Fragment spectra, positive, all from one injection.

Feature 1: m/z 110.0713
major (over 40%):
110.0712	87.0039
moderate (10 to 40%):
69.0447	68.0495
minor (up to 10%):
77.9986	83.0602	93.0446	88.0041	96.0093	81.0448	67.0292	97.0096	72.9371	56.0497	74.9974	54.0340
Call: Ion formula probably C5H8N3+. Elutes at 1.0 min.

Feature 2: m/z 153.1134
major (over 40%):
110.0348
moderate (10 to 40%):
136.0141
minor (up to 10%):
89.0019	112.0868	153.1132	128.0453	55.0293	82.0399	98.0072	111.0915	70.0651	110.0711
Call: Ion formula probably C7H13N4+. Much of the strong signal is not assigned to this ion. Elutes at 1.0 min.

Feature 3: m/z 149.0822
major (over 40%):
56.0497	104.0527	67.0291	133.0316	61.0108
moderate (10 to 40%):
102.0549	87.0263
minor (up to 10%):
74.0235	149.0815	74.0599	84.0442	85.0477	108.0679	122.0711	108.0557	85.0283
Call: Tentatively (2,6-dimethylpyrimidin-4-yl)cyanamide, Cc1cc(NC#N)nc(C)n1 (C7H8N4, [M+H]+). Much of the strong signal is not assigned to this ion. Elutes at 1.0 min.

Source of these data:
Species: Mus musculus
MS platform: Q Exactive
Study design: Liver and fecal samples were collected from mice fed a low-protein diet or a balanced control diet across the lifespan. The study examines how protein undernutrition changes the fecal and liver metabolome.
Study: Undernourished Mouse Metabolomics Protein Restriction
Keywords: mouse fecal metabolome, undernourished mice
